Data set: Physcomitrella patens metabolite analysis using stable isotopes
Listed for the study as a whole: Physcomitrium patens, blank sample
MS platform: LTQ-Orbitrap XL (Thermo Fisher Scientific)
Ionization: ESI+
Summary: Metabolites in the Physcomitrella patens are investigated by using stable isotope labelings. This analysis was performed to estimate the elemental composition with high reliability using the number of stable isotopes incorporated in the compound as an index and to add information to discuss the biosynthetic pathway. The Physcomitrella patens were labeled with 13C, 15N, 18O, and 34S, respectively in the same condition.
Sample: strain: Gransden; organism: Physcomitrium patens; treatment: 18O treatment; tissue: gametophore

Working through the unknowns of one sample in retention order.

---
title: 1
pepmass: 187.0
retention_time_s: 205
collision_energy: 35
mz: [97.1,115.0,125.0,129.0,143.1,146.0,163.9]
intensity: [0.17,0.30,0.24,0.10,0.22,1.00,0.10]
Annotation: Reads as inorganic or metal-containing ion. Confidence 0.65.

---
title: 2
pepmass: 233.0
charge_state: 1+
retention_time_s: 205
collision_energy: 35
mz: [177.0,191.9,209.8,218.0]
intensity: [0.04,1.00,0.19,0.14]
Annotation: Reads as inorganic or metal-containing ion. A better scan would help confirm this. Confidence 0.78.

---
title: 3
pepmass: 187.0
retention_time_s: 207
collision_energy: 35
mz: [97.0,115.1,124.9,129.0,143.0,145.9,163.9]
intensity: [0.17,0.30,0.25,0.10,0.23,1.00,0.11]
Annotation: Reads as inorganic or metal-containing ion. Confidence 0.65.

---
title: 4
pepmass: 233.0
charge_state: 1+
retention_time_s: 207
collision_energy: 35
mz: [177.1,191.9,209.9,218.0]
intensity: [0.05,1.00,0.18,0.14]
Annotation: Reads as inorganic or metal-containing ion. A better scan would help confirm this. Confidence 0.78.

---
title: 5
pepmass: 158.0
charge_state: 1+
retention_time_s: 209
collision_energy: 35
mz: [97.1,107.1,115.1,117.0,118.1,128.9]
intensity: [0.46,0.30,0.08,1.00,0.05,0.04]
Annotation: Reads as inorganic or metal-containing ion. A better scan would help confirm this. Confidence 0.78.

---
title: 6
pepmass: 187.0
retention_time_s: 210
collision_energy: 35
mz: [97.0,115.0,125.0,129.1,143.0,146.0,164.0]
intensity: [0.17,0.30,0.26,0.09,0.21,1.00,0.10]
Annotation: Reads as inorganic or metal-containing ion. Confidence 0.80.

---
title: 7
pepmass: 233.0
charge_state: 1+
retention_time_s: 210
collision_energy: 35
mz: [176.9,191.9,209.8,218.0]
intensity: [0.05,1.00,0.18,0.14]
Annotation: Reads as inorganic or metal-containing ion. Confidence 0.65.

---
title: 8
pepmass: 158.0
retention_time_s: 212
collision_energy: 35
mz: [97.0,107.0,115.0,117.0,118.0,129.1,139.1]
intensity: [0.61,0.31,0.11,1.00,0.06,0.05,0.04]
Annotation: Reads as inorganic or metal-containing ion. A better scan would help confirm this. Confidence 0.74.

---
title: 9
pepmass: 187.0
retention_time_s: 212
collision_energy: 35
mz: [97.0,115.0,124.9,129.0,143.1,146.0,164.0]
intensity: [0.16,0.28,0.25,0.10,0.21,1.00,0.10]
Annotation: Reads as inorganic or metal-containing ion. A better scan would help confirm this. Confidence 0.78.

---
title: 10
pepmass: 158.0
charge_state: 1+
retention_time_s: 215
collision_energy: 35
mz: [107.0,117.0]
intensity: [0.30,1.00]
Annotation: Reads as inorganic or metal-containing ion. A better scan would help confirm this. Confidence 0.78.

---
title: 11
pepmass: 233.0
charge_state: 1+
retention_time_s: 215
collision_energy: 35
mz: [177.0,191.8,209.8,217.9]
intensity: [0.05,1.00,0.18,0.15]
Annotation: Reads as inorganic or metal-containing ion. A better scan would help confirm this. Confidence 0.78.

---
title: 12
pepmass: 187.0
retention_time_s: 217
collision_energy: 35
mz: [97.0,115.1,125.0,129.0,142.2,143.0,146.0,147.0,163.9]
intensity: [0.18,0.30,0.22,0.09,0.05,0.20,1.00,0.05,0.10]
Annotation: Reads as inorganic or metal-containing ion. A better scan would help confirm this. Confidence 0.78.

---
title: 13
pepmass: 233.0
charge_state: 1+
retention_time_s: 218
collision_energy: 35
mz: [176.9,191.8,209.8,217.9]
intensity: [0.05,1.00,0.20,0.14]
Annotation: Reads as inorganic or metal-containing ion. Confidence 0.80.

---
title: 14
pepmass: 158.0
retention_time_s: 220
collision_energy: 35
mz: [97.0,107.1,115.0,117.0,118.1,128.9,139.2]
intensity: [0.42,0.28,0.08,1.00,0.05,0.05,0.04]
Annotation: Reads as inorganic or metal-containing ion. A better scan would help confirm this. Confidence 0.78.

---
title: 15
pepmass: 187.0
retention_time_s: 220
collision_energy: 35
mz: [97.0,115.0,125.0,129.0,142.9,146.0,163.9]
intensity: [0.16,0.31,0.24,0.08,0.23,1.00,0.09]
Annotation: Reads as inorganic or metal-containing ion. Confidence 0.65.

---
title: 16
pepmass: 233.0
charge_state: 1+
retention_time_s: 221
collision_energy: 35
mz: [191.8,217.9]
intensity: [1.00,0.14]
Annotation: Reads as inorganic or metal-containing ion. A better scan would help confirm this. Confidence 0.78.

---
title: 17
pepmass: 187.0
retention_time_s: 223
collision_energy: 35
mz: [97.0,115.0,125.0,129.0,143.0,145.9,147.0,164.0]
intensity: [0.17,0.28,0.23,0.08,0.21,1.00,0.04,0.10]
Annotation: Reads as inorganic or metal-containing ion. A better scan would help confirm this. Confidence 0.78.

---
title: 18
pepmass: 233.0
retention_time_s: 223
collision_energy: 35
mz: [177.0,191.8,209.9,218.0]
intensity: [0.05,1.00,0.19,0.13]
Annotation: Reads as inorganic or metal-containing ion. A better scan would help confirm this. Confidence 0.78.

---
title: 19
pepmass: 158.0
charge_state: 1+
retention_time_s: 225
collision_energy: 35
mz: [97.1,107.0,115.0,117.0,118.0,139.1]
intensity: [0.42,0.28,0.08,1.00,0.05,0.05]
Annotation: Reads as inorganic or metal-containing ion. A better scan would help confirm this. Confidence 0.78.

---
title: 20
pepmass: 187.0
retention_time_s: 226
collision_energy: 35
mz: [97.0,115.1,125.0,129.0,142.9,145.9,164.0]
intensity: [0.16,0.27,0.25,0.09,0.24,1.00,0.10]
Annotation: Reads as inorganic or metal-containing ion. A better scan would help confirm this. Confidence 0.78.

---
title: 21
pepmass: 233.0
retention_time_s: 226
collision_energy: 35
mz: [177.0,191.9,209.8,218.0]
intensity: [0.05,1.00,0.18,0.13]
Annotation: Reads as inorganic or metal-containing ion. Confidence 0.80.

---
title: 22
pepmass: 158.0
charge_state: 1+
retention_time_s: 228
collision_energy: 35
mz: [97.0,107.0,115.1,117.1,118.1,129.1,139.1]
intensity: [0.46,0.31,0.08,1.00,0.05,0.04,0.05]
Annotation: Reads as inorganic or metal-containing ion. A better scan would help confirm this. Confidence 0.78.

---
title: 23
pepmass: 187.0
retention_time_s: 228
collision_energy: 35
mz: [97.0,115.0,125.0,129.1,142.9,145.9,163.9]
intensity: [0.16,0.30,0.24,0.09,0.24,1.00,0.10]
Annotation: Reads as inorganic or metal-containing ion. A better scan would help confirm this. Confidence 0.78.

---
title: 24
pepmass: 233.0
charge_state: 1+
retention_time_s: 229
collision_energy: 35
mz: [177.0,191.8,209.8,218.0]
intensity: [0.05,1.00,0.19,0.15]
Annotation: Reads as inorganic or metal-containing ion. A better scan would help confirm this. Confidence 0.78.

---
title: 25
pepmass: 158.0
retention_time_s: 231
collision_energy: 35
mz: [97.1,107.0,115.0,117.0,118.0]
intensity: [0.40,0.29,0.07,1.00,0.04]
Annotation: Reads as inorganic or metal-containing ion. A better scan would help confirm this. Confidence 0.78.
